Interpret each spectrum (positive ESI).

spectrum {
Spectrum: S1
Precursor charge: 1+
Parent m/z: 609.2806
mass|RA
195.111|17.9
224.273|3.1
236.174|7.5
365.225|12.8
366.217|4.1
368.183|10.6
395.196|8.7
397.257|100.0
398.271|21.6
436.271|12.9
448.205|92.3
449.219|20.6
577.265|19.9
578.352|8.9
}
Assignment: Best ion formula, uncertain: C33H41N2O9+. (p = 0.52). tR 1.8 min. Collision energy 35.
Peaks:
m/z 195.111 C10H15N2O2+
m/z 395.196 C23H27N2O4+
m/z 398.271 C25H36NO3+

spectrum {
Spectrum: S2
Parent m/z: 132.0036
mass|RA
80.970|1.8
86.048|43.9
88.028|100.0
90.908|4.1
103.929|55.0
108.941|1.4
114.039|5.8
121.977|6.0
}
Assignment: Reads as inorganic or metal-containing ion. A better scan would help confirm this. (p = 0.78). tR 1.8 min. Collision energy 35.

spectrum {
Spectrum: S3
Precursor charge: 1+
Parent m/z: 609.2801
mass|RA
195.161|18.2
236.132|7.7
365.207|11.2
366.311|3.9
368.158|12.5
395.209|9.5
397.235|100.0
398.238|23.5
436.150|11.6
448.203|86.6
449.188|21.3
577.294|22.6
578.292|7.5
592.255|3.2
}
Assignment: Best ion formula, uncertain: C33H41N2O9+. A better scan would help confirm this. (p = 0.87). tR 1.8 min. Collision energy 35.
Peaks:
m/z 365.207 C19H29N2O5+
m/z 449.188 C22H29N2O8+
Candidates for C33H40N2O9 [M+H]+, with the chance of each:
Reserpine, COC(=O)C1C2CC3c4[nH]c5cc(OC)ccc5c4CCN3CC2CC(OC(=O)c2cc(OC)c(OC)c(OC)c2)C1OC (0.26)
Methoserpidine, COC(=O)C1C2CC3c4[nH]c5ccc(OC)cc5c4CCN3CC2CC(OC(=O)c2cc(OC)c(OC)c(OC)c2)C1OC (0.12)
COc1ccc2c3c([nH]c2c1)C1CC2C(CC(OC(=O)c4cc(OC)c(OC)c(OC)c4)C(OC)C2OC(C)=O)CN1CC3 (0.04)
COC(=O)C1C2CC3c4[nH]c5cc(CO)ccc5c4CCN3CC2CC(OC(=O)c2cc(OC)c(OC)c(OC)c2)C1OC (0.03)
something else (0.55)

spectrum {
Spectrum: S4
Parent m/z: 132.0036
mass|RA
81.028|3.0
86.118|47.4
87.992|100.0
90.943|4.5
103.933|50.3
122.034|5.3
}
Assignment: Reads as inorganic or metal-containing ion. A better scan would help confirm this. (p = 0.77). tR 1.8 min. Collision energy 35.

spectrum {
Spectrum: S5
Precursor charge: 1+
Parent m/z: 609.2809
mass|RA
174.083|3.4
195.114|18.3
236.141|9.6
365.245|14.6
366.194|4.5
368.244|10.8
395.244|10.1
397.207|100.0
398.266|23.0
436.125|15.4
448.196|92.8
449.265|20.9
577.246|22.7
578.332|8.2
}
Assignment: [M+H]+ of C33H40N2O9; a weak lead is Reserpine, COC(=O)C1C2CC3c4[nH]c5cc(OC)ccc5c4CCN3CC2CC(OC(=O)c2cc(OC)c(OC)c(OC)c2)C1OC or something close to it. (p = 0.52). tR 1.9 min. Collision energy 35.
Peaks:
m/z 195.114 C10H15N2O2+
m/z 368.244 C20H34NO5+
m/z 395.244 C22H35O6+
m/z 448.196 C23H30NO8+
Candidates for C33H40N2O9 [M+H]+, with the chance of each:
Reserpine, COC(=O)C1C2CC3c4[nH]c5cc(OC)ccc5c4CCN3CC2CC(OC(=O)c2cc(OC)c(OC)c(OC)c2)C1OC (0.33)
Methoserpidine, COC(=O)C1C2CC3c4[nH]c5ccc(OC)cc5c4CCN3CC2CC(OC(=O)c2cc(OC)c(OC)c(OC)c2)C1OC (0.15)
COc1ccc2c3c([nH]c2c1)C1CC2C(CC(OC(=O)c4cc(OC)c(OC)c(OC)c4)C(OC)C2OC(C)=O)CN1CC3 (0.04)
COC(=O)C1C2CC3c4[nH]c5cc(CO)ccc5c4CCN3CC2CC(OC(=O)c2cc(OC)c(OC)c(OC)c2)C1OC (0.03)
something else (0.45)

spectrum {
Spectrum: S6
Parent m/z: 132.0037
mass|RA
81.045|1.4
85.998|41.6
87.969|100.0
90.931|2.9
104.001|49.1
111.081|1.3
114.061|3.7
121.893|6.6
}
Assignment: Reads as inorganic or metal-containing ion. A better scan would help confirm this. (p = 0.75). tR 1.9 min. Collision energy 35.

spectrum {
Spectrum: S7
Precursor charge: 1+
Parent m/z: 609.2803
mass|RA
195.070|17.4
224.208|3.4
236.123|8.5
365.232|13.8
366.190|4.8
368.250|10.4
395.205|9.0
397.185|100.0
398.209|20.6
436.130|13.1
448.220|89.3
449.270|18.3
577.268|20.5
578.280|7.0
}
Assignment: Likely Reserpine, COC(=O)C1C2CC3c4[nH]c5cc(OC)ccc5c4CCN3CC2CC(OC(=O)c2cc(OC)c(OC)c(OC)c2)C1OC or a close isomer (C33H40N2O9, [M+H]+). A better scan would help confirm this. (p = 0.77). tR 1.9 min. Collision energy 35.
Peaks:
m/z 365.232 C21H33O5+
m/z 366.190 C19H28NO6+
m/z 397.185 C20H29O8+
m/z 398.209 C27H28NO2+
m/z 449.270 C29H37O4+
Candidates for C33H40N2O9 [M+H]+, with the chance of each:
Reserpine, COC(=O)C1C2CC3c4[nH]c5cc(OC)ccc5c4CCN3CC2CC(OC(=O)c2cc(OC)c(OC)c(OC)c2)C1OC (0.40)
Methoserpidine, COC(=O)C1C2CC3c4[nH]c5ccc(OC)cc5c4CCN3CC2CC(OC(=O)c2cc(OC)c(OC)c(OC)c2)C1OC (0.21)
something else (0.39)

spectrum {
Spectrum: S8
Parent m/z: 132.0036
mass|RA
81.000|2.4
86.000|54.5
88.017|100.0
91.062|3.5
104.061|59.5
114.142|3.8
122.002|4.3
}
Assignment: Reads as inorganic or metal-containing ion. A better scan would help confirm this. (p = 0.78). tR 1.9 min. Collision energy 35.

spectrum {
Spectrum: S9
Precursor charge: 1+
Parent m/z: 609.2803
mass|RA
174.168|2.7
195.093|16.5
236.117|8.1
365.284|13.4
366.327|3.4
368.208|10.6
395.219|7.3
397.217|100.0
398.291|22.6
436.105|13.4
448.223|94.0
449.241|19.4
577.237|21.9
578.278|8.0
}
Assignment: Best ion formula, uncertain: C33H41N2O9+. Likely class: Corynanthean-type alkaloids. (p = 0.57). tR 1.9 min. Collision energy 35.
Peaks:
m/z 195.093 C13H11N2+
m/z 365.284 C26H37O+
m/z 368.208 C19H30NO6+
m/z 436.105 C23H18NO8+

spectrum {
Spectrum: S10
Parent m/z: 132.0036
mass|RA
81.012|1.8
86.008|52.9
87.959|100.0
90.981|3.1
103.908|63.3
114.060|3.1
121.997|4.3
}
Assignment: Reads as inorganic or metal-containing ion. A better scan would help confirm this. (p = 0.78). tR 1.9 min. Collision energy 35.

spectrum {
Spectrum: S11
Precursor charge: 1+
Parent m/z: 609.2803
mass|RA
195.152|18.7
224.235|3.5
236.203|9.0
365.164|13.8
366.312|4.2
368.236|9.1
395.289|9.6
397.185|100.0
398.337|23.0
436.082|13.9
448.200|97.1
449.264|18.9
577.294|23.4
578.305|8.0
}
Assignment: Tentatively Reserpine, COC(=O)C1C2CC3c4[nH]c5cc(OC)ccc5c4CCN3CC2CC(OC(=O)c2cc(OC)c(OC)c(OC)c2)C1OC (C33H40N2O9, [M+H]+). A better scan would help confirm this. (p = 0.51). tR 2.0 min. Collision energy 35.
Peaks:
m/z 236.203 C15H26NO+
m/z 368.236 C27H30N+
m/z 397.185 C20H29O8+
Candidates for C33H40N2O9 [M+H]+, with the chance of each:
Reserpine, COC(=O)C1C2CC3c4[nH]c5cc(OC)ccc5c4CCN3CC2CC(OC(=O)c2cc(OC)c(OC)c(OC)c2)C1OC (0.51)
Methoserpidine, COC(=O)C1C2CC3c4[nH]c5ccc(OC)cc5c4CCN3CC2CC(OC(=O)c2cc(OC)c(OC)c(OC)c2)C1OC (0.19)
something else (0.30)

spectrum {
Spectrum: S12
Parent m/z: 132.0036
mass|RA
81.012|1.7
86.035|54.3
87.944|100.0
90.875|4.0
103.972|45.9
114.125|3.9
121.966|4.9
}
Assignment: Reads as inorganic or metal-containing ion. (p = 0.65). tR 2.0 min. Collision energy 35.

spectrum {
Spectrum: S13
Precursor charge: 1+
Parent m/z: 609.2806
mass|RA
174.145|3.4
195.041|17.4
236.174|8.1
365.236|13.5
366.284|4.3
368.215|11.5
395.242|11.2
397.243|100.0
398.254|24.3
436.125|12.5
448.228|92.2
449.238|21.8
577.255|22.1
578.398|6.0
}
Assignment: Best ion formula, uncertain: C33H41N2O9+. A better scan would help confirm this. (p = 0.87). tR 2.0 min. Collision energy 35.
Peaks:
m/z 195.041 C8H7N2O4+
m/z 448.228 C31H30NO2+
m/z 577.255 C32H37N2O8+

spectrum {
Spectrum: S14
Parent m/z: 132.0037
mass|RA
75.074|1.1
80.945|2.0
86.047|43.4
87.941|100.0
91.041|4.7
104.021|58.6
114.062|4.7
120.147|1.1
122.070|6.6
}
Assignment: Reads as inorganic or metal-containing ion. A better scan would help confirm this. (p = 0.77). tR 2.0 min. Collision energy 35.

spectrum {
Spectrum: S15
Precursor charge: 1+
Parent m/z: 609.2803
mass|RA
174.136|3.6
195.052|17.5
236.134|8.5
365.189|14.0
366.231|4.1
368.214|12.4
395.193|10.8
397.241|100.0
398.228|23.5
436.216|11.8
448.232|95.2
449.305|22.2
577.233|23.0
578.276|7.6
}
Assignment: Tentatively Reserpine, COC(=O)C1C2CC3c4[nH]c5cc(OC)ccc5c4CCN3CC2CC(OC(=O)c2cc(OC)c(OC)c(OC)c2)C1OC (C33H40N2O9, [M+H]+). A better scan would help confirm this. (p = 0.65). tR 2.0 min. Collision energy 35.
Peaks:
m/z 195.052 C6H11O7+
m/z 449.305 C30H41O3+
Candidates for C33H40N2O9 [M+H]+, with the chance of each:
Reserpine, COC(=O)C1C2CC3c4[nH]c5cc(OC)ccc5c4CCN3CC2CC(OC(=O)c2cc(OC)c(OC)c(OC)c2)C1OC (0.65)
Methoserpidine, COC(=O)C1C2CC3c4[nH]c5ccc(OC)cc5c4CCN3CC2CC(OC(=O)c2cc(OC)c(OC)c(OC)c2)C1OC (0.15)
something else (0.20)

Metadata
Source given for the study: Cucurbita maxima
Instrument: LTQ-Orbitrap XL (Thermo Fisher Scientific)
This injection: isolate: KDRI2022_SE67_CM0001; tissue: fruit; treatment: raw
Project: LC-MS analysis of boiled squash
